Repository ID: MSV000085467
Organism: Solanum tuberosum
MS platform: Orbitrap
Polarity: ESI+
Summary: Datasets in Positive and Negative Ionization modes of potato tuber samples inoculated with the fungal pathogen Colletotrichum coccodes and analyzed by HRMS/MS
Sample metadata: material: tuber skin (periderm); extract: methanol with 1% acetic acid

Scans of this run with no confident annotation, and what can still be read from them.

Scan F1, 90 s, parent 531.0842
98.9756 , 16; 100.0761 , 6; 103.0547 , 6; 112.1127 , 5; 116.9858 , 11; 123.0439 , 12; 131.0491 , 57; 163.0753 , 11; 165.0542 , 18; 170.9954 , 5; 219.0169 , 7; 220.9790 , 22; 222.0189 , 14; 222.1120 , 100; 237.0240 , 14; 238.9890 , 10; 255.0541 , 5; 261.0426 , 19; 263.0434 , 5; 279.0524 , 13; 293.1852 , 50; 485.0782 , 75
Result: Precursor loses CH2O2 to 485.0782. Low-mass fragments fit 103.0547 C8H7+, 100.0761 C5H10NO+.

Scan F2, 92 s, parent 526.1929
91.9701 , 8; 121.0653 , 5 C8H9O+; 137.0600 , 100 C8H9O2+; 163.0391 , 7 C9H7O3+; 163.0753 , 14 C10H11O2+; 177.0546 , 13 C10H9O3+; 181.0497 , 44 C9H9O4+; 181.9486 , 4; 193.0493 , 5 C10H9O4+; 205.0508 , 4 C11H9O4+; 207.0657 , 10 C11H11O4+; 257.0822 , 4 C15H13O4+; 297.0761 , 8; 299.0911 , 29 C17H15O5+; 313.1080 , 25 C18H17O5+; 317.1028 , 14 C17H17O6+; 329.1025 , 15 C18H17O6+ (C6H15NO6 lost); 331.1174 , 12 C18H19O6+ (C6H13NO6 lost); 347.1126 , 20 C18H19O7+ (C6H13NO5 lost); 423.1954 , 4
Result: Ion C24H32NO12+, likely [M+NH4]+ of C24H28O12; structure open. Confidence 0.82.

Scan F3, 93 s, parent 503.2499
65.8870 , 2; 67.9021 , 2; 69.0342 , 4 C4H5O+; 77.8979 , 2; 85.0290 , 9 C4H5O2+; 95.0493 , 2; 97.0288 , 4; 107.0861 , 4 C8H11+; 109.0658 , 3; 121.1016 , 5 C9H13+; 133.1014 , 26 C10H13+; 135.0806 , 4; 137.0962 , 20 C9H13O+; 149.0963 , 5 C10H13O+; 149.1326 , 6 C11H17+; 151.1121 , 7 C10H15O+; 165.1277 , 25 C11H17O+; 183.1527 , 3; 191.1433 , 22 C13H19O+; 209.1539 , 100 C13H21O2+; 238.9236 , 2; 371.2074 , 16 C19H31O7+ (C5H8O4 lost)
Result: [M+H]+ of C24H38O11; a weak lead is CC1=C(C=CC(C)OC2OC(COC3OCC(O)C(O)C3O)C(O)C(O)C2O)C(C)(C)CC(=O)C1 or something close to it. Class: Fatty Acyls. Confidence 0.50.
Candidates for C24H38O11 [M+H]+, with the chance of each: CC1=C(C=CC(C)OC2OC(COC3OCC(O)C(O)C3O)C(O)C(O)C2O)C(C)(C)CC(=O)C1, p=25%; CC1=CC(=O)CC(C)(C)C1C=CC(C)OC1OC(COC2OC(CO)C(O)C2O)C(O)C(O)C1O, p=7%; CC1=C(C=CC(C)OC2OC(CO)C(O)C(O)C2OC2OCC(O)(CO)C2O)C(C)(C)CC(=O)C1, p=5%; 3-Oxo-alpha-ionol 9-[apiosyl-(1->6)-glucoside], CC1=CC(=O)CC(C)(C)C1C=CC(C)OC1OC(COC2OCC(O)(CO)C2O)C(O)C(O)C1O, p=3%; none of these, p=60%

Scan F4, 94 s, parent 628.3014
137.0598 , 7 C8H9O2+; 161.0953 , 4; 187.0752 , 6 C12H11O2+; 249.1119 , 100 C14H17O4+; 267.1227 , 11 C14H19O5+; 488.5122 , 3
Result: Ion C30H46NO13+, likely [M+NH4]+ of C30H42O13; structure open. Confidence 0.78.

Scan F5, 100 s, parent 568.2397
85.0290 , 14 C4H5O2+; 105.0700 , 8 C8H9+; 107.0497 , 7 C7H7O+; 119.0857 , 7 C9H11+; 129.0699 , 6 C10H9+; 133.0648 , 11 C9H9O+; 137.0596 , 4 C8H9O2+; 147.0802 , 8 C10H11O+; 161.0595 , 20 C10H9O2+; 167.0699 , 89 C9H11O3+; 175.0751 , 100 C11H11O2+; 187.0750 , 12 C12H11O2+; 191.0702 , 6 C11H11O3+; 193.0858 , 66 C11H13O3+; 199.0752 , 6 C13H11O2+; 281.1169 , 6 C18H17O3+; 309.1117 , 9 C19H17O4+; 321.1116 , 7; 341.1382 , 21 C20H21O5+; 353.1382 , 19; 355.1530 , 27 C21H23O5+; 371.1479 , 5 C21H23O6+ (C6H15NO6 lost)
Result: [M+NH4]+ of C27H34O12; a weak lead is COc1cc(C2Oc3c(OC)cc(C=CCO)cc3C2COC2OC(CO)C(O)C(O)C2O)cc(OC)c1O or something close to it. Confidence 0.52.

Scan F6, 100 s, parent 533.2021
85.0290 , 16 C4H5O2+; 97.0289 , 8 C5H5O2+; 105.0702 , 8 C8H9+; 107.0495 , 8 C7H7O+; 129.0702 , 8 C10H9+; 133.0651 , 8 C9H9O+; 161.0595 , 7 C10H9O2+; 162.0684 , 7; 167.0703 , 100 C9H11O3+; 175.0756 , 45 C11H11O2+; 187.0757 , 24 C12H11O2+; 191.0704 , 11 C11H11O3+; 193.0860 , 20 C11H13O3+; 199.0746 , 7; 223.1162 , 10; 233.0957 , 7 C17H13O+; 281.1180 , 12 C18H17O3+; 309.1130 , 8 C19H17O4+; 321.1114 , 16 C20H17O4+; 341.1387 , 28 C20H21O5+ (C7H12O6 lost); 353.1370 , 25; 515.3210 , 8
Result: [M+H-H2O]+ of C27H34O12; a weak lead is COc1cc(C2Oc3c(OC)cc(C=CCO)cc3C2COC2OC(CO)C(O)C(O)C2O)cc(OC)c1O or something close to it. Class: 2-arylbenzofuran flavonoids. Confidence 0.51.

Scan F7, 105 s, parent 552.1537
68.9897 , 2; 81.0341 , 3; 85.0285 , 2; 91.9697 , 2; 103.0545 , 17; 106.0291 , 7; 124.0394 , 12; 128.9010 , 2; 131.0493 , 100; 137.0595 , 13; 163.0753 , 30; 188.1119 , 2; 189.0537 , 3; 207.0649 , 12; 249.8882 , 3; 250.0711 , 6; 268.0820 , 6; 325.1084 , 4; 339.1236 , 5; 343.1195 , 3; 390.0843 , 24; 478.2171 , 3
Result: Candidate ion formulas, none certain: C21H30NO16+ 0.11. Low-mass fragments fit 103.0545 C8H7+.

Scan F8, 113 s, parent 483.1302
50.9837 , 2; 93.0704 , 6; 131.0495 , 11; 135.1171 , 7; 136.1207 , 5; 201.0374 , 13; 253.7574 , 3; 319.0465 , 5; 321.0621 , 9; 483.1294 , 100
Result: Low-mass fragments fit 135.1171 C10H15+, 93.0704 C7H9+.

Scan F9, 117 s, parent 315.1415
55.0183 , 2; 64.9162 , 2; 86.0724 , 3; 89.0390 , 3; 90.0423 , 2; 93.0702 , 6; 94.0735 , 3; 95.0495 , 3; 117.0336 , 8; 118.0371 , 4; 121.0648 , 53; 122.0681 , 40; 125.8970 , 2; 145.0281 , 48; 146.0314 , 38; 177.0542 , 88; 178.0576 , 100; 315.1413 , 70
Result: Ion formula probably C18H20NO4+. What was isolated is the M+1 isotope of that ion. Confidence 0.72.

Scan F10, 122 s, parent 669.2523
59.9633 , 5; 71.0681 , 5; 186.2410 , 6; 189.0520 , 20 C9H10NaO3+; 264.7310 , 7; 291.8506 , 7; 442.1588 , 17 C22H27NaO8+•; 624.9348 , 7; 669.2516 , 100 C33H42NaO13+ precursor
Result: Ion formula probably C33H42NaO13+. This scan alone may not settle the call. Confidence 0.70.

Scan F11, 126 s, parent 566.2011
66.0269 , 5; 144.1218 , 4; 167.0699 , 49 C9H11O3+; 169.8219 , 5; 173.0596 , 5 C11H9O2+; 201.0542 , 90 C12H9O3+; 213.0543 , 21 C13H9O3+; 220.0109 , 5; 231.0651 , 32 C13H11O4+; 275.0699 , 10 C18H11O3+; 292.0723 , 11 C18H12O4+•; 303.0638 , 33; 307.0974 , 8 C19H15O4+; 320.0685 , 32 C19H12O5+•; 335.0905 , 66 C20H15O5+; 348.0819 , 5; 355.1164 , 18 C20H19O6+; 367.1170 , 100 C21H19O6+ (C9H13NO4 lost); 372.2832 , 5; 385.1277 , 36 C21H21O7+ (C9H11NO3 lost); 418.9550 , 5; 561.4411 , 5
Result: Ion formula probably C30H32NO10+. Confidence 0.77.

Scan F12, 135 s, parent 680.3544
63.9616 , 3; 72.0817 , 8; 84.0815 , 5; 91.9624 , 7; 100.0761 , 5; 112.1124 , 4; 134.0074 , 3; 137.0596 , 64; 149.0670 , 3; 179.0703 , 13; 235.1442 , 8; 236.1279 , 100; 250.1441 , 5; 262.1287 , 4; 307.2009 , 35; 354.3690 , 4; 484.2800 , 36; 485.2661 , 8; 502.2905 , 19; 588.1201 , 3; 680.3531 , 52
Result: Low-mass fragments fit 100.0761 C5H10NO+, 84.0815 C5H10N+, 72.0817 C4H10N+.

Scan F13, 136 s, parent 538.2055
105.0790 , 4; 117.0335 , 9 C8H5O+; 145.0281 , 67 C9H5O2+; 147.0434 , 4; 149.0593 , 6 C9H9O2+; 177.0542 , 100 C10H9O3+; 179.0699 , 8 C10H11O3+; 188.1004 , 4; 201.0526 , 4; 325.1069 , 4 C19H17O5+; 355.1159 , 5; 373.1275 , 10 C20H21O7+ (C9H11NO2 lost); 378.9045 , 3; 465.3294 , 4
Result: Ion formula probably C29H32NO9+. Confidence 0.81.

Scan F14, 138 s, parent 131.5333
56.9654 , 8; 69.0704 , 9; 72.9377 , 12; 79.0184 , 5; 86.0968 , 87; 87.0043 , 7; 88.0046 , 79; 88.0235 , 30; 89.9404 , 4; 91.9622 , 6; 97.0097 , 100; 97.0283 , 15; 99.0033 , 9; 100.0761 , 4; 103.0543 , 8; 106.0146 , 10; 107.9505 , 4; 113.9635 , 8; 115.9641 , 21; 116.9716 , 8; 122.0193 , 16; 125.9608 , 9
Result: Not annotated.

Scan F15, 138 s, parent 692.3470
81.0705 , 23 C6H9+; 85.0288 , 18 C4H5O2+; 93.0701 , 36 C7H9+; 95.0858 , 26 C7H11+; 105.0701 , 19 C8H9+; 107.0857 , 26 C8H11+; 109.1013 , 19 C8H13+; 119.0852 , 36 C9H11+; 121.1007 , 24 C9H13+; 131.0853 , 22 C10H11+; 133.1008 , 26 C10H13+; 145.1009 , 16 C11H13+; 159.1168 , 37 C12H15+; 161.0958 , 42 C11H13O+; 173.1322 , 21 C13H17+; 187.1111 , 28; 187.1475 , 16 C14H19+; 233.1532 , 42 C15H21O2+; 287.2001 , 23 C19H27O2+; 297.1839 , 57 C20H25O2+; 315.1949 , 100 C20H27O3+; 333.2047 , 61
Result: Ion formula probably C32H54NO15+. Confidence 0.69.

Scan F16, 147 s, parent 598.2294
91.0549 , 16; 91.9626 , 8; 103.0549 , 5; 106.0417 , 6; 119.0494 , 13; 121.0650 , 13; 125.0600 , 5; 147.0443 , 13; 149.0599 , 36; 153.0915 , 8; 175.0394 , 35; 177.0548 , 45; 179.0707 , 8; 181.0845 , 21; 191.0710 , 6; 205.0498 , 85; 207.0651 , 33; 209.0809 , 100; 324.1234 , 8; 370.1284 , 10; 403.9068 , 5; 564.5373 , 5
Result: Candidate ion formulas, none certain: C31H36NO11+ 0.39. Low-mass fragments fit 103.0549 C8H7+, 91.0549 C7H7+.

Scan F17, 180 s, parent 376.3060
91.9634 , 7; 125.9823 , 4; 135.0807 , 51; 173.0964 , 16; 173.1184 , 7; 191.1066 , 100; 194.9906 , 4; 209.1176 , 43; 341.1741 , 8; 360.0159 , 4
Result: Candidate ion formulas, none certain: C20H42NO5+ 0.62. Assuming C20H42NO5+: fragments: 191.1066 C12H15O2+, 173.1184 C9H17O3+, 173.0964 C12H13O+, 135.0807 C9H11O+.

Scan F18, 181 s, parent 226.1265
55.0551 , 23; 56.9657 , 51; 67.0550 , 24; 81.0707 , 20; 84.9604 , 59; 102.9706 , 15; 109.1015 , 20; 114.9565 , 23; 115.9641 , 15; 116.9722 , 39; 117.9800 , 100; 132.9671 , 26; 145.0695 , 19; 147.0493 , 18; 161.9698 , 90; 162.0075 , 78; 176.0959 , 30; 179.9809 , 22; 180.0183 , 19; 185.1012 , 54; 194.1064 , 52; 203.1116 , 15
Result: Low-mass fragments fit 109.1015 C8H13+, 81.0707 C6H9+, 67.0550 C5H7+, 55.0551 C4H7+.

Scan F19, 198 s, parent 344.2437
67.0549 , 17 C5H7+; 69.0706 , 9 C5H9+; 81.0705 , 30 C6H9+; 93.0704 , 17 C7H9+; 95.0860 , 21 C7H11+; 107.0859 , 19 C8H11+; 121.1014 , 37 C9H13+; 133.1017 , 13 C10H13+; 135.1166 , 28 C10H15+; 145.1016 , 10 C11H13+ (C7H21NO5 lost); 147.1171 , 12 C11H15+ (C7H19NO5 lost); 149.0964 , 9 C10H13O+ (C8H21NO4 lost); 175.1121 , 13 C12H15O+ (C6H19NO4 lost); 240.2335 , 37 C15H30NO+ (C3H4O4 lost); 241.2355 , 100; 245.1891 , 12 C17H25O+ (CH9NO4 lost); 255.1750 , 14 C18H23O+ (H11NO4 lost); 263.2013 , 30 C17H27O2+ (CH7NO3 lost); 273.1847 , 46 C18H25O2+ (H9NO3 lost); 291.1955 , 84 C18H27O3+ (2 H2O + NH3 lost); 309.2064 , 75 C18H29O4+ (H2O + NH3 lost); 327.2141 , 12
Result: Ion formula C18H34NO5+; adduct and structure open. Confidence 0.99.

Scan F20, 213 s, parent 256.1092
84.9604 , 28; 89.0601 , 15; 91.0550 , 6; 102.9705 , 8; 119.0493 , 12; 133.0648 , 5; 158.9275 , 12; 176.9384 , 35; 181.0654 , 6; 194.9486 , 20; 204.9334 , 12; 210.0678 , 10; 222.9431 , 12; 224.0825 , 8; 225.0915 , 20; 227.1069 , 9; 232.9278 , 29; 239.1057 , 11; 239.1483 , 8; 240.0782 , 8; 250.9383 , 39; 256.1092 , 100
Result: Precursor loses CH4O to 224.0825, C2H6O to 210.0678. Low-mass fragments fit 91.0550 C7H7+, 89.0601 C4H9O2+.

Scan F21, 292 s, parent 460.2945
54.0734 , 4; 57.0708 , 24 C4H9+; 64.9237 , 4; 71.0865 , 29 C5H11+; 85.1020 , 18 C6H13+; 89.0604 , 83 C4H9O2+; 107.0707 , 7 C4H11O3+; 133.0862 , 23 C6H13O3+; 151.0975 , 5 C6H15O4+; 177.1124 , 6 C8H17O4+; 195.1231 , 18 C8H19O5+; 196.9081 , 5; 234.2121 , 5; 269.8263 , 5; 363.3109 , 100 C20H43O5+ (H3NO3S lost)
Result: [M+NH4]+ of C20H42O8S; probably CCCCCCCCCCCCOCCOCCOCCOCCOS(=O)(=O)O or a near isomer. Class: Organic sulfuric acids and derivatives. Confidence 0.73.
Candidates for C20H42O8S [M+NH4]+, with the chance of each: CCCCCCCCCCCCOCCOCCOCCOCCOS(=O)(=O)O, p=73%; none of these, p=27%

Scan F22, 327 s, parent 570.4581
53.9507 , 3; 57.0708 , 21 C4H9+; 65.9779 , 3; 71.0862 , 20 C5H11+; 75.9664 , 3; 85.1018 , 8 C6H13+; 87.0445 , 7 C4H7O2+; 89.0602 , 100 C4H9O2+; 112.0730 , 3; 133.0859 , 40 C6H13O3+; 166.7948 , 3; 177.1119 , 12 C8H17O4+; 221.1381 , 4; 283.1740 , 4; 285.2733 , 3; 291.1748 , 3; 323.7920 , 3; 371.2263 , 31 C16H35O9+ (C13H29N lost); 439.3811 , 3; 505.7506 , 3; 553.4323 , 18 C29H61O9+ (NH3 lost); 570.4573 , 28 C29H64NO9+ precursor
Result: [M+NH4]+ of C29H60O9; a weak lead is CCCCCCCCCCCCCOCCOCCOCCOCCOCCOCCOCCOCCO or something close to it. Class: Organooxygen compounds. Confidence 0.52.
Candidates for C29H60O9 [M+NH4]+, with the chance of each: CCCCCCCCCCCCCOCCOCCOCCOCCOCCOCCOCCOCCO, p=52%; CC(C)CCCCCCCCCCOCCOCCOCCOCCOCCOCCOCCOCCO, p=5%; CCCCCCCCCCCC(C)OCCOCCOCCOCCOCCOCCOCCOCCO, p=4%; none of these, p=39%
